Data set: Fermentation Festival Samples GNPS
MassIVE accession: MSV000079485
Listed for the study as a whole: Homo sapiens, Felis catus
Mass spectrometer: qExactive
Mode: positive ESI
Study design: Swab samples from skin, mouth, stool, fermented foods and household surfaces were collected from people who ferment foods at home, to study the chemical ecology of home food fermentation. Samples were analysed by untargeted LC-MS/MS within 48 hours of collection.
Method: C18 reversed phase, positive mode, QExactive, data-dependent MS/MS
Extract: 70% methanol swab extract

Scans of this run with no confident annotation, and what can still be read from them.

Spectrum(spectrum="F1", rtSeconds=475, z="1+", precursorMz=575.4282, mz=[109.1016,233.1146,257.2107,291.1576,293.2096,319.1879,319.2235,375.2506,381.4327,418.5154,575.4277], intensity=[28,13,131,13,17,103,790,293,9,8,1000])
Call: Not annotated.

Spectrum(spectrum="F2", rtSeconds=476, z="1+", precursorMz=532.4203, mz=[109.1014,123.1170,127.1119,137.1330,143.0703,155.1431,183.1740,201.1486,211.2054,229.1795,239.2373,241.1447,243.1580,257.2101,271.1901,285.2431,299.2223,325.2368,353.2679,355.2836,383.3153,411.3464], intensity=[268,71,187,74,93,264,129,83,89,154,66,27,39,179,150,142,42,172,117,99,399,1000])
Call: Small ions: 155.1431 C10H19O+, 143.0703 C7H11O3+, 137.1330 C10H17+, 127.1119 C8H15O+, 123.1170 C9H15+, 109.1014 C8H13+.

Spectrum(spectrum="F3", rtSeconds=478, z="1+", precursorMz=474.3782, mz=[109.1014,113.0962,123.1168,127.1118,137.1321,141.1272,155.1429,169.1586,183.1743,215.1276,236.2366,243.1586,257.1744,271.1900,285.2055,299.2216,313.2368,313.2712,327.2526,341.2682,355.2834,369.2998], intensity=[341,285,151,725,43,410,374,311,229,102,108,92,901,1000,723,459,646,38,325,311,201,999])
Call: Small ions: 169.1586 C11H21O+, 155.1429 C10H19O+, 141.1272 C9H17O+, 127.1118 C8H15O+, 123.1168 C9H15+, 113.0962 C7H13O+, 109.1014 C8H13+.

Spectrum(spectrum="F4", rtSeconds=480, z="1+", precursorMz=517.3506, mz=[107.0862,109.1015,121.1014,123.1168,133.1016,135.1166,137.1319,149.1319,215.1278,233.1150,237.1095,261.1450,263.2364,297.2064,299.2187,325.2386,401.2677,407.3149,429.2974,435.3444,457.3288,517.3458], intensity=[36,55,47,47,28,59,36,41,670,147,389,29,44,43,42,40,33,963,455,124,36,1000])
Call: Small ions: 135.1166 C10H15+, 109.1015 C8H13+.

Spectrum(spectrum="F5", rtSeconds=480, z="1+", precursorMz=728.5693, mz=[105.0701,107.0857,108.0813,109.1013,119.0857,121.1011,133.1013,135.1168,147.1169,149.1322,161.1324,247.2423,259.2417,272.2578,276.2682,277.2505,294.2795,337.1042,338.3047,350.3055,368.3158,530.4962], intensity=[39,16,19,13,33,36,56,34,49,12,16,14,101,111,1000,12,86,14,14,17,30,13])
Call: Small ions: 133.1013 C10H13+.

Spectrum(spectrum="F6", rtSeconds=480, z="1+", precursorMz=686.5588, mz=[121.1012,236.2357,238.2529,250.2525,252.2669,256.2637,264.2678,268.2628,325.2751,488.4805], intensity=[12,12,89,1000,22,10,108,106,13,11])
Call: No annotation.

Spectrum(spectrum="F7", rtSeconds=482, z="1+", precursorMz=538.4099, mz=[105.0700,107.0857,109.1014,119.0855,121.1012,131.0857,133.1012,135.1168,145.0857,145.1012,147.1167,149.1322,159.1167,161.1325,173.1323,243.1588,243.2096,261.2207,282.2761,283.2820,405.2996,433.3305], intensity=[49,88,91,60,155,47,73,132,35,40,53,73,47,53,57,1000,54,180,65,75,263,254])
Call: Small ions: 173.1323 C13H17+, 161.1325 C12H17+, 149.1322 C11H17+, 147.1167 C11H15+, 135.1168 C10H15+, 133.1012 C10H13+, 121.1012 C9H13+, 119.0855 C9H11+, 109.1014 C8H13+, 107.0857 C8H11+.

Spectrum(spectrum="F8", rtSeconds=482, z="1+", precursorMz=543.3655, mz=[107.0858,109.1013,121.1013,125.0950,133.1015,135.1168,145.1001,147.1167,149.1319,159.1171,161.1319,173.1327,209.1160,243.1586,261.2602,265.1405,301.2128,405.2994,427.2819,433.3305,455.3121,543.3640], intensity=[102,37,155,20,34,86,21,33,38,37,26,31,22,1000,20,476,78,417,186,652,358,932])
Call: Small ions: 135.1168 C10H15+, 121.1013 C9H13+, 107.0858 C8H11+.

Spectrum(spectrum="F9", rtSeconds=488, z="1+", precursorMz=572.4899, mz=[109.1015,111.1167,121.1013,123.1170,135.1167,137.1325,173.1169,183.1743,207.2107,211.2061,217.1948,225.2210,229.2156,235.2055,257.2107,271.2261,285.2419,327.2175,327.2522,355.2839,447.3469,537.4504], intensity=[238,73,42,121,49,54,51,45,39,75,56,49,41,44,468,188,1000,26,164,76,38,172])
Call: Small ions: 137.1325 C10H17+, 123.1170 C9H15+, 111.1167 C8H15+, 109.1015 C8H13+.

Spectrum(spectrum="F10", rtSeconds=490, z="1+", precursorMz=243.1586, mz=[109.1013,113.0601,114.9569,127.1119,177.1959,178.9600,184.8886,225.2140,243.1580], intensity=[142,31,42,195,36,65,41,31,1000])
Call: Small ions: 127.1119 C8H15O+, 113.0601 C6H9O2+, 109.1013 C8H13+.

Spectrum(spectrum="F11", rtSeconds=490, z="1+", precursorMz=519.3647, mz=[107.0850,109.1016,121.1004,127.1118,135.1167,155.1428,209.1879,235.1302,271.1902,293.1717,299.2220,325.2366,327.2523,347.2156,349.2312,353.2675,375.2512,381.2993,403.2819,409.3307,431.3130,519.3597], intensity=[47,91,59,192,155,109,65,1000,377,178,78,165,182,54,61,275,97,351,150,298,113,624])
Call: Small ions: 155.1428 C10H19O+, 135.1167 C10H15+, 127.1118 C8H15O+, 121.1004 C9H13+, 109.1016 C8H13+.

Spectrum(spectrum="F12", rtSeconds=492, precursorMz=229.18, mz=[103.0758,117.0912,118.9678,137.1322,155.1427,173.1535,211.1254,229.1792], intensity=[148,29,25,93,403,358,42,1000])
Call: Small ions: 173.1535 C10H21O2+, 137.1322 C10H17+, 117.0912 C6H13O2+, 103.0758 C5H11O2+.

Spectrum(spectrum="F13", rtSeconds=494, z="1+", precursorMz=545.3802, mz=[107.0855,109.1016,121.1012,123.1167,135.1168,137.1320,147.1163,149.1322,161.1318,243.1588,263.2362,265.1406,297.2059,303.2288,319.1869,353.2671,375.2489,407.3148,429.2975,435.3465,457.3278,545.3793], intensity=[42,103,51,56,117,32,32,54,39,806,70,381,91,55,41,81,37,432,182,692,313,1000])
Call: Small ions: 149.1322 C11H17+, 135.1168 C10H15+, 123.1167 C9H15+, 121.1012 C9H13+, 109.1016 C8H13+, 107.0855 C8H11+.

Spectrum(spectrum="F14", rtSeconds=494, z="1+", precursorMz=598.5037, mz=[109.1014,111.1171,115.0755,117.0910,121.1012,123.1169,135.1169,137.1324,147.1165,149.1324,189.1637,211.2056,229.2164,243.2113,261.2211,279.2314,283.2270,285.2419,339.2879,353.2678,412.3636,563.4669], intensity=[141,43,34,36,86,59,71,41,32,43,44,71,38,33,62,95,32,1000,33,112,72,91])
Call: Small ions: 135.1169 C10H15+, 123.1169 C9H15+, 121.1012 C9H13+, 109.1014 C8H13+.

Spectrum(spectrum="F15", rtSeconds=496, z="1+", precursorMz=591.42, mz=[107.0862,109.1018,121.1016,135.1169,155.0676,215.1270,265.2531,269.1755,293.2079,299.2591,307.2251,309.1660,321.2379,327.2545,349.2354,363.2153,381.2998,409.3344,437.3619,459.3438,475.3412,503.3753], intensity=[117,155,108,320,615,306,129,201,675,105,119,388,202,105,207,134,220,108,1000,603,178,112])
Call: Small ions: 135.1169 C10H15+, 121.1016 C9H13+, 109.1018 C8H13+, 107.0862 C8H11+.

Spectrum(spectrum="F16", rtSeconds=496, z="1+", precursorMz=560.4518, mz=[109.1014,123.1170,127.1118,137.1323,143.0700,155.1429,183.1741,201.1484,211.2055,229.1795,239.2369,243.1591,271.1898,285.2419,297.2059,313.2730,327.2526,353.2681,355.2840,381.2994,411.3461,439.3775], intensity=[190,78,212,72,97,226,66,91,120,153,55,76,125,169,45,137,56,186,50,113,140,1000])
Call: Small ions: 155.1429 C10H19O+, 143.0700 C7H11O3+, 137.1323 C10H17+, 127.1118 C8H15O+, 123.1170 C9H15+, 109.1014 C8H13+.

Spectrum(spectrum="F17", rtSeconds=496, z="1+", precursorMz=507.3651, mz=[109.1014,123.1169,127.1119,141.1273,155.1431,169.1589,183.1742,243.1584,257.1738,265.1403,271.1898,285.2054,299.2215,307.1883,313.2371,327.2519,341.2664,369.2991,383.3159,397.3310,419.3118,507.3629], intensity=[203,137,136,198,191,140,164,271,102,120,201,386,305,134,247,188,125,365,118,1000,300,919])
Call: Small ions: 169.1589 C11H21O+, 155.1431 C10H19O+, 141.1273 C9H17O+, 127.1119 C8H15O+, 123.1169 C9H15+, 109.1014 C8H13+.

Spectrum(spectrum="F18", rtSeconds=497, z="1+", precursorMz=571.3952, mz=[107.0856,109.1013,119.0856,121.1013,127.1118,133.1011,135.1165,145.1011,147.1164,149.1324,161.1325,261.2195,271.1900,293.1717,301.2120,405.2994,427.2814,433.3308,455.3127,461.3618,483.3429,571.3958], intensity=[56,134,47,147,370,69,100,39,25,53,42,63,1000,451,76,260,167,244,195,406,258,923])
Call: Small ions: 149.1324 C11H17+, 135.1165 C10H15+, 133.1011 C10H13+, 127.1118 C8H15O+, 121.1013 C9H13+, 109.1013 C8H13+, 107.0856 C8H11+.

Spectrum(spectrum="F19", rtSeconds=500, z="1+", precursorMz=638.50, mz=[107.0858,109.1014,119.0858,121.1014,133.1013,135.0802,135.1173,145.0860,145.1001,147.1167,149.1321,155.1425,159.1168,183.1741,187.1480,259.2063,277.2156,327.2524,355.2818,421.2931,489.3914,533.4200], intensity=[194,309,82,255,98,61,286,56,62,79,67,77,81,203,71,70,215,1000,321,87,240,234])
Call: Small ions: 159.1168 C12H15+, 149.1321 C11H17+, 147.1167 C11H15+, 145.0860 C7H13O3+, 135.1173 C10H15+, 135.0802 C9H11O+, 133.1013 C10H13+, 121.1014 C9H13+, 119.0858 C9H11+, 109.1014 C8H13+, 107.0858 C8H11+.

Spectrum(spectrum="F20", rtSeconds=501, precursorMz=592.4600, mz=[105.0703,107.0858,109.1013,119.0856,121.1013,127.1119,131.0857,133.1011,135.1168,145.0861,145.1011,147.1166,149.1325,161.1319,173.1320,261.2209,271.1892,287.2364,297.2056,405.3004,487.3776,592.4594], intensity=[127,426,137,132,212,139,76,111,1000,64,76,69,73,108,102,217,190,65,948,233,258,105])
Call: Small ions: 173.1320 C13H17+, 161.1319 C12H17+, 149.1325 C11H17+, 147.1166 C11H15+, 145.1011 C11H13+, 145.0861 C7H13O3+, 135.1168 C10H15+, 133.1011 C10H13+, 131.0857 C10H11+, 127.1119 C8H15O+, 121.1013 C9H13+, 119.0856 C9H11+, 109.1013 C8H13+, 107.0858 C8H11+, 105.0703 C8H9+.

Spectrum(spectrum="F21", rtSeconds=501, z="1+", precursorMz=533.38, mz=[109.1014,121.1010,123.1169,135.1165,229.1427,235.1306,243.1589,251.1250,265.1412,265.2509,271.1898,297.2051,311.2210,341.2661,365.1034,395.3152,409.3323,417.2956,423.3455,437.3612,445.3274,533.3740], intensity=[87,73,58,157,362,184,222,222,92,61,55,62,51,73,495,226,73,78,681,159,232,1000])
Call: Small ions: 135.1165 C10H15+, 123.1169 C9H15+, 121.1010 C9H13+, 109.1014 C8H13+.

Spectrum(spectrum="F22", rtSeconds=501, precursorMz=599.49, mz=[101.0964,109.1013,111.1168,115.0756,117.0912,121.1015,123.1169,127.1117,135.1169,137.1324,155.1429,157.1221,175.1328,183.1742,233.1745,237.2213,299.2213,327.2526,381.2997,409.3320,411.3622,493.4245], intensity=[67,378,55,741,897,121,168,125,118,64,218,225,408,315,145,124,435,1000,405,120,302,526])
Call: Small ions: 157.1221 C9H17O2+, 155.1429 C10H19O+, 137.1324 C10H17+, 135.1169 C10H15+, 127.1117 C8H15O+, 123.1169 C9H15+, 121.1015 C9H13+, 117.0912 C6H13O2+, 115.0756 C6H11O2+, 111.1168 C8H15+, 109.1013 C8H13+, 101.0964 C6H13O+.
